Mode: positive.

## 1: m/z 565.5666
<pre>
219.0556 / 2
281.2947 / 32 <C18H37N2+>
282.2790 / 99 <C18H36NO+>
299.3058 / 24 <C18H39N2O+>
309.3258 / 31 <C20H41N2+>
310.3102 / 100 <C20H40NO+>
327.3372 / 26 <C20H43N2O+>
518.1913 / 3
565.5666 / 18 <C36H73N2O2+ (precursor)>
</pre>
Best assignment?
[M+H]+ of C36H72N2O2; probably N-[2-(hexadecanoylamino)ethyl]octadecanamide, CCCCCCCCCCCCCCCCCC(=O)NCCNC(=O)CCCCCCCCCCCCCCC or a near isomer. Likely class: Fatty Acyls. Elutes at 667 s.
Ranked candidates for C36H72N2O2 [M+H]+: N-[2-(hexadecanoylamino)ethyl]octadecanamide, CCCCCCCCCCCCCCCCCC(=O)NCCNC(=O)CCCCCCCCCCCCCCC: 73%; something else: 27%

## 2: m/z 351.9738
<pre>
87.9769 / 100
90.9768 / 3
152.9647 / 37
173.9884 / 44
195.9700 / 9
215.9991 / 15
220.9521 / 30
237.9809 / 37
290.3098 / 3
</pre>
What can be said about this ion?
Likely inorganic or metal-containing ion. Elutes at 798 s.

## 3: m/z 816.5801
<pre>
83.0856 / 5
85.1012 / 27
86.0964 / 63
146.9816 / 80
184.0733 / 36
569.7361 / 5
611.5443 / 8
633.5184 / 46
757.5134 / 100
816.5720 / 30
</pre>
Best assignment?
Low-mass fragments fit 86.0964 C5H12N+, 85.1012 C6H13+. Elutes at 821 s.

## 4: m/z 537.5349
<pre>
254.2488 / 3
281.2950 / 28 <C18H37N2+>
282.2789 / 100 <C18H36NO+>
299.3055 / 25 <C18H39N2O+>
310.3108 / 3
423.8906 / 1
537.5302 / 8 <C34H69N2O2+ (precursor)>
</pre>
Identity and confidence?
[M+H]+ of C34H68N2O2; probably N-[2-(hexadecanoylamino)ethyl]hexadecanamide, CCCCCCCCCCCCCCCC(=O)NCCNC(=O)CCCCCCCCCCCCCCC or a near isomer. Likely class: Fatty Acyls. Elutes at 772 s.
Ranked candidates for C34H68N2O2 [M+H]+: N-[2-(hexadecanoylamino)ethyl]hexadecanamide, CCCCCCCCCCCCCCCC(=O)NCCNC(=O)CCCCCCCCCCCCCCC: 73%; 2-hexyl-N-[2-(2-hexyldecanoylamino)ethyl]decanamide, CCCCCCCCC(CCCCCC)C(=O)NCCNC(=O)C(CCCCCC)CCCCCCCC: 4%; something else: 23%

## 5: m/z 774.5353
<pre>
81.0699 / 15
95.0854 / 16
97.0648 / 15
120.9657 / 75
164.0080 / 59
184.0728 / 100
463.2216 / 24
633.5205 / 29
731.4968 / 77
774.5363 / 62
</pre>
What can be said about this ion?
Low-mass fragments fit 97.0648 C6H9O+, 95.0854 C7H11+, 81.0699 C6H9+. Elutes at 606 s.

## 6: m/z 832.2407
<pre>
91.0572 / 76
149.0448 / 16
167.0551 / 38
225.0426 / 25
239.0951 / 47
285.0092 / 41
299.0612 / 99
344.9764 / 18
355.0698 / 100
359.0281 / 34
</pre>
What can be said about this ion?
Likely siloxane background ion. Elutes at 616 s.

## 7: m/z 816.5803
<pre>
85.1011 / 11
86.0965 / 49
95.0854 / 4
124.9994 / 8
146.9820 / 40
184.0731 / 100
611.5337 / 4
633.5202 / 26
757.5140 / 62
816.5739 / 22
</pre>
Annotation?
Low-mass fragments fit 86.0965 C5H12N+, 85.1011 C6H13+. Elutes at 604 s.

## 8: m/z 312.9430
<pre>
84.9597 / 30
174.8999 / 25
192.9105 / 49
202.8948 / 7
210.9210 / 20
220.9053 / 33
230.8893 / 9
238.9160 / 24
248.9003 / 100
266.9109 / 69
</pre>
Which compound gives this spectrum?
Likely inorganic or metal-containing ion. Elutes at 834 s.

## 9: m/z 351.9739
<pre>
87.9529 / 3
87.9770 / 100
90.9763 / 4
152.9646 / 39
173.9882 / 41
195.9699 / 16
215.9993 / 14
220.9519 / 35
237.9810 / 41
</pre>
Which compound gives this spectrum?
Likely inorganic or metal-containing ion. Elutes at 742 s.

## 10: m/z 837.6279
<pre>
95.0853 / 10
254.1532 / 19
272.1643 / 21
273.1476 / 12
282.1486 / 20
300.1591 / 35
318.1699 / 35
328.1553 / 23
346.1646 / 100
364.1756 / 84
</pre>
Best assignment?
Low-mass fragments fit 95.0853 C7H11+. Elutes at 647 s.

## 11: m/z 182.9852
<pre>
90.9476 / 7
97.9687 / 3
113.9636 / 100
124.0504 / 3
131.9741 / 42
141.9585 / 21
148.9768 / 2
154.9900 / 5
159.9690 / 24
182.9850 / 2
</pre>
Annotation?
Likely inorganic or metal-containing ion. Elutes at 831 s.

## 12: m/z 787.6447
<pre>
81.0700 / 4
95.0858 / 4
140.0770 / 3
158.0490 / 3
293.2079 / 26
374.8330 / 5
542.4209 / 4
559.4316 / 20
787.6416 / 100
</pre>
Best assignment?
Low-mass fragments fit 95.0858 C7H11+, 81.0700 C6H9+. Elutes at 773 s.

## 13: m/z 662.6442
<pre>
81.0699 / 90 <C6H9+>
83.0855 / 33 <C6H11+>
85.1012 / 14 <C6H13+>
95.0854 / 100 <C7H11+>
97.1010 / 40 <C7H13+>
109.1010 / 54 <C8H13+>
111.1166 / 38 <C8H15+>
123.1167 / 26 <C9H15+>
137.1323 / 16 <C10H17+>
151.1479 / 21 <C11H19+>
</pre>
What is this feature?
C43H84NO3+; most likely C43H80O3 as [M+NH4]+. No structure assigned. Elutes at 790 s.

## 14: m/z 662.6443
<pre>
81.0700 / 90 <C6H9+>
83.0856 / 32 <C6H11+>
95.0854 / 100 <C7H11+>
97.1011 / 36 <C7H13+>
109.1011 / 54 <C8H13+>
111.1167 / 37 <C8H15+>
123.1167 / 28 <C9H15+>
125.1324 / 14 <C9H17+>
137.1322 / 17 <C10H17+>
151.1479 / 22 <C11H19+>
</pre>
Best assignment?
C43H84NO3+; most likely C43H80O3 as [M+NH4]+. No structure assigned. Elutes at 800 s.

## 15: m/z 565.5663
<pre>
170.0333 / 2
241.2369 / 2
281.2949 / 27 <C18H37N2+>
282.2789 / 97 <C18H36NO+>
299.3055 / 24 <C18H39N2O+>
309.3261 / 30 <C20H41N2+>
310.3102 / 100 <C20H40NO+>
327.3366 / 25 <C20H43N2O+>
420.7287 / 2
565.5657 / 15 <C36H73N2O2+ (precursor)>
</pre>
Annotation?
[M+H]+ of C36H72N2O2; probably N-[2-(hexadecanoylamino)ethyl]octadecanamide, CCCCCCCCCCCCCCCCCC(=O)NCCNC(=O)CCCCCCCCCCCCCCC or a near isomer. Likely class: Fatty Acyls. Elutes at 657 s.
Ranked candidates for C36H72N2O2 [M+H]+: N-[2-(hexadecanoylamino)ethyl]octadecanamide, CCCCCCCCCCCCCCCCCC(=O)NCCNC(=O)CCCCCCCCCCCCCCC: 73%; something else: 27%

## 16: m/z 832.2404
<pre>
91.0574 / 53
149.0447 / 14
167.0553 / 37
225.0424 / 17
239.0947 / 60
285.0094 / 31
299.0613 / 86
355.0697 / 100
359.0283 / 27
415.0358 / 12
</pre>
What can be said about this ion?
Likely siloxane background ion. Elutes at 621 s.

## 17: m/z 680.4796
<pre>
147.1167 / 2
183.1514 / 1
187.2120 / 1
327.0772 / 11 <C18H16O4P+>
383.1406 / 31 <C22H24O4P+>
439.2032 / 52 <C26H32O4P+>
495.2653 / 100 <C30H40O4P+>
551.3281 / 50 <C34H48O4P+>
607.3900 / 57 <C38H56O4P+ (C4H11N lost)>
663.4532 / 36 <C42H64O4P+ (NH3 lost)>
</pre>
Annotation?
Likely Tris(2,4-di-tert-butylphenyl)phosphate, CC(C)(C)c1ccc(OP(=O)(Oc2ccc(C(C)(C)C)cc2C(C)(C)C)Oc2ccc(C(C)(C)C)cc2C(C)(C)C)c(C(C)(C)C)c1 (C42H63O4P, [M+NH4]+). Likely class: Organic phosphoric acids and derivatives. Elutes at 701 s.
Ranked candidates for C42H63O4P [M+NH4]+: Tris(2,4-di-tert-butylphenyl)phosphate, CC(C)(C)c1ccc(OP(=O)(Oc2ccc(C(C)(C)C)cc2C(C)(C)C)Oc2ccc(C(C)(C)C)cc2C(C)(C)C)c(C(C)(C)C)c1: 84%; something else: 16%

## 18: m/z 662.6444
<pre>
81.0700 / 80 <C6H9+>
83.0855 / 33 <C6H11+>
95.0854 / 100 <C7H11+>
97.1011 / 30 <C7H13+>
109.1010 / 47 <C8H13+>
111.1167 / 37 <C8H15+>
123.1165 / 26 <C9H15+>
125.1323 / 11 <C9H17+>
137.1322 / 12 <C10H17+>
151.1481 / 22 <C11H19+>
</pre>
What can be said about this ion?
C43H84NO3+; most likely C43H80O3 as [M+NH4]+. No structure assigned. Elutes at 795 s.

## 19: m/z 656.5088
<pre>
133.0647 / 2
151.0753 / 11 <C9H11O2+>
161.0595 / 2
179.0704 / 13 <C10H11O3+>
189.0546 / 1
197.0805 / 25 <C10H13O4+>
207.0652 / 14 <C11H11O4+>
225.0756 / 100 <C11H13O5+>
243.0863 / 3
467.3343 / 2
</pre>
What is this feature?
C37H70NO8+; most likely C37H66O8 as [M+NH4]+. No structure assigned. Likely class: Carboxylic acids and derivatives. Elutes at 646 s.

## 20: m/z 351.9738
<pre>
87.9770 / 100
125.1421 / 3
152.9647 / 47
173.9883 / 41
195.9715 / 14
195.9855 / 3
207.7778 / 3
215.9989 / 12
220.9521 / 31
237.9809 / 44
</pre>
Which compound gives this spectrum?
Likely inorganic or metal-containing ion. Elutes at 816 s.

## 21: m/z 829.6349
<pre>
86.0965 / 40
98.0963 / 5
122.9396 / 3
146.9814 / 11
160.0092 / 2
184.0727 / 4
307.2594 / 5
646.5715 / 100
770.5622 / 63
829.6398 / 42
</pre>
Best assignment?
Mass differences fit C3H9N to 770.5622. Low-mass fragments fit 86.0965 C5H12N+. Elutes at 823 s.

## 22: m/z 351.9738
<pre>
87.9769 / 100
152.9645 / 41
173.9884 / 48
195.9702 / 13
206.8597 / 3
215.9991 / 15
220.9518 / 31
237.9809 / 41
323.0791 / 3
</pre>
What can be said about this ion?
Likely inorganic or metal-containing ion. Elutes at 785 s.

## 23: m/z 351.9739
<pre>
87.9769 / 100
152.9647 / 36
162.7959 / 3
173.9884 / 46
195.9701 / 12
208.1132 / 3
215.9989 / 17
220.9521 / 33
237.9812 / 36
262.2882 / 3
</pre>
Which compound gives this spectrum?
Likely inorganic or metal-containing ion. Elutes at 805 s.

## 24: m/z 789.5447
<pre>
189.0911 / 6 <C12H13O2+>
207.1012 / 7 <C12H15O3+>
233.0803 / 4 <C13H13O4+>
235.0951 / 8
279.0848 / 9
297.0958 / 11
617.3992 / 8 <C34H58NaO8+>
677.4229 / 7 <C36H62NaO10+>
729.5223 / 10
789.5442 / 100 <C44H78NaO10+ (precursor)>
</pre>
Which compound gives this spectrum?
Ion formula probably C44H78NaO10+. Elutes at 681 s.

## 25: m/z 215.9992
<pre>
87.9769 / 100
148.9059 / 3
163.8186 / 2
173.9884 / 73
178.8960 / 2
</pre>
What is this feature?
Likely inorganic or metal-containing ion. Elutes at 754 s.

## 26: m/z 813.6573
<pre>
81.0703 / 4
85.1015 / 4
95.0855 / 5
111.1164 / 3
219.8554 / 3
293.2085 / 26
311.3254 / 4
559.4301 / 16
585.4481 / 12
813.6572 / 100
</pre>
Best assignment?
Low-mass fragments fit 111.1164 C8H15+, 95.0855 C7H11+, 85.1015 C6H13+, 81.0703 C6H9+. Elutes at 775 s.

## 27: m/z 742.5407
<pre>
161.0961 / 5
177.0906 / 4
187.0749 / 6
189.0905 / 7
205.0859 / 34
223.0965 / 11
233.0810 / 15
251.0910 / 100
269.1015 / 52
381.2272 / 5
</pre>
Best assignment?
Candidate ion formulas, none certain: C41H77NO8P+, score 0.26. Elutes at 639 s.

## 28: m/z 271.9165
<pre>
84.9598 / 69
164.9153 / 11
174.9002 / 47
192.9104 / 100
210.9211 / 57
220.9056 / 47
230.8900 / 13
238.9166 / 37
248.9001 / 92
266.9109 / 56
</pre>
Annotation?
Likely inorganic or metal-containing ion. Elutes at 831 s.

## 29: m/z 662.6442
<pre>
81.0700 / 78 <C6H9+>
83.0856 / 31 <C6H11+>
95.0854 / 100 <C7H11+>
97.1011 / 35 <C7H13+>
109.1011 / 49 <C8H13+>
111.1167 / 33 <C8H15+>
123.1166 / 23 <C9H15+>
125.1323 / 12 <C9H17+>
137.1323 / 15 <C10H17+>
151.1479 / 19 <C11H19+>
</pre>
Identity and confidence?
C43H84NO3+; most likely C43H80O3 as [M+NH4]+. No structure assigned. Elutes at 811 s.

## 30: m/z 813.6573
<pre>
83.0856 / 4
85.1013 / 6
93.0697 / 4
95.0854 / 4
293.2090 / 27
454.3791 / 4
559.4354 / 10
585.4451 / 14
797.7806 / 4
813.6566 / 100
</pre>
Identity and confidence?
Low-mass fragments fit 95.0854 C7H11+, 93.0697 C7H9+, 85.1013 C6H13+, 83.0856 C6H11+. Elutes at 754 s.

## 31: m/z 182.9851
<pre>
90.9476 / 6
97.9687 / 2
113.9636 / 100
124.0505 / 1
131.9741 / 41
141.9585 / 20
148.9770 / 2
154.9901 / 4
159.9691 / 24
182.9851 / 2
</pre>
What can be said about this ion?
Likely inorganic or metal-containing ion. Elutes at 836 s.

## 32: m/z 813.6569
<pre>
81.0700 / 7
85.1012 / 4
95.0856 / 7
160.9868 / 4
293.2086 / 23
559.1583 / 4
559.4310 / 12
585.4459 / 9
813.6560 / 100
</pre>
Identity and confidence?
Low-mass fragments fit 95.0856 C7H11+, 85.1012 C6H13+, 81.0700 C6H9+. Elutes at 780 s.

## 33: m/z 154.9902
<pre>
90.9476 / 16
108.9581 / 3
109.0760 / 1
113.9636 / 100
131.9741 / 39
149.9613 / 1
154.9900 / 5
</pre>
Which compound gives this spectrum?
Likely inorganic or metal-containing ion. Elutes at 833 s.

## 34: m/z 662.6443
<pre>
81.0700 / 98 <C6H9+>
83.0856 / 38 <C6H11+>
95.0854 / 100 <C7H11+>
97.1011 / 40 <C7H13+>
109.1011 / 57 <C8H13+>
111.1167 / 39 <C8H15+>
123.1166 / 32 <C9H15+>
125.1321 / 15 <C9H17+>
137.1325 / 14 <C10H17+>
151.1483 / 21 <C11H19+>
</pre>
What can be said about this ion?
C43H84NO3+; most likely C43H80O3 as [M+NH4]+. No structure assigned. Elutes at 816 s.

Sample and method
Organism: Tunicata
Instrument: Q Exactive
Preparation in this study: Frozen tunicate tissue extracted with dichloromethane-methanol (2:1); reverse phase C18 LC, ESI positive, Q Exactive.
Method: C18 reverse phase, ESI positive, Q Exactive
Strain: Didemnum sp 006 RSA SPN Brightorangecrust
Extract: dichloromethane-methanol (2:1)
Material: tunicate tissue
Study: IIN OSU South African Tunicate samples curated
